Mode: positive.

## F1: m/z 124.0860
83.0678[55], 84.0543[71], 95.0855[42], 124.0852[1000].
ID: Ion formula C6H10N3+; adduct and structure open. A better scan would help confirm this. Observed at 590 s.

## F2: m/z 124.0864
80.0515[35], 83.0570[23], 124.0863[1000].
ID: Ion formula C6H10N3+; adduct and structure open. A better scan would help confirm this. Observed at 591 s.

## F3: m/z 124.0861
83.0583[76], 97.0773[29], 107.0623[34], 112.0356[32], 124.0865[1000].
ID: Tentative composition C6H10N3+. Observed at 591 s.

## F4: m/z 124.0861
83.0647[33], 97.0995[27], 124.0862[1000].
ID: Ion formula C6H10N3+; adduct and structure open. A better scan would help confirm this. Observed at 592 s.

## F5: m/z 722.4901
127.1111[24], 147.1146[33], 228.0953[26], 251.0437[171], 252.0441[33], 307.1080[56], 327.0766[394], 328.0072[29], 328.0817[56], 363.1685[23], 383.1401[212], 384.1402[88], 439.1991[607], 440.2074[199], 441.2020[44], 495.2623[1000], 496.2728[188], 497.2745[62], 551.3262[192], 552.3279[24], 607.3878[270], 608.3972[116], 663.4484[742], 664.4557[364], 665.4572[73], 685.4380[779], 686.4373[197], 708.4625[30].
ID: Tentative composition C44H69NO5P+. Confidence 0.58. Observed at 594 s.
Annotated peaks: m/z 307.1080 C16H20O4P+; m/z 327.0766 C18H16O4P+; m/z 439.1991 C26H32O4P+; m/z 440.2074 C26H33O4P+•; m/z 495.2623 C30H40O4P+; m/z 496.2728 C30H41O4P+•; m/z 551.3262 C34H48O4P+; m/z 607.3878 C38H56O4P+; m/z 663.4484 C42H64O4P+; m/z 664.4557 C42H65O4P+•

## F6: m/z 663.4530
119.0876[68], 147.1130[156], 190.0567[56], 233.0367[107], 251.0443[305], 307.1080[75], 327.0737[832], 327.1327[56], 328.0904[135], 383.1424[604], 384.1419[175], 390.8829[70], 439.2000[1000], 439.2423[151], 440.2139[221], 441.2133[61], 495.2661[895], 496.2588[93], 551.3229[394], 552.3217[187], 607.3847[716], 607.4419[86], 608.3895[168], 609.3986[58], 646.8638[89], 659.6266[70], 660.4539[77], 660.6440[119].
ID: Ion formula C42H64O4P+; adduct and structure open. A better scan would help confirm this. Observed at 594 s.

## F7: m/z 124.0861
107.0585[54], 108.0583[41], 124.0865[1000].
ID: Ion formula C6H10N3+; adduct and structure open. A better scan would help confirm this. Observed at 595 s.

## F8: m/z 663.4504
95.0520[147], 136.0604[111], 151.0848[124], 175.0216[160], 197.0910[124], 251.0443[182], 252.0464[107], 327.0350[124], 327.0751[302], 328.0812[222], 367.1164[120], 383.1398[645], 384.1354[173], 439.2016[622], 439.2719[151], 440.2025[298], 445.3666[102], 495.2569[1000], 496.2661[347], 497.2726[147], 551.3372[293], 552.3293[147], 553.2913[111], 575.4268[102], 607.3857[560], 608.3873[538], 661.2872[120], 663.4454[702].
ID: Losses from the precursor: C4H8 to 607.3857. Formula: undetermined. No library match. Observed at 595 s.

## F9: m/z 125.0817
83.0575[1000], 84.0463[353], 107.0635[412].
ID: Tentative composition C5H9N4+. A better scan would help confirm this. Observed at 596 s.

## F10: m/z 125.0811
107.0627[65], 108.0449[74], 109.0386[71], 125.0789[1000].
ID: Tentative composition C5H9N4+. A better scan would help confirm this. Observed at 597 s.

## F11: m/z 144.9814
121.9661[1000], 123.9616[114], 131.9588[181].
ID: Reads as inorganic or metal-containing ion. Confidence 0.80. Observed at 600 s.

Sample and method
Organism: Homo sapiens
Instrument: maXis
This injection: material: feces; method: reverse phase C18, ESI positive, maXis II; clinical group: healthy; extract: methanol-water (1:1)
Study: twin study
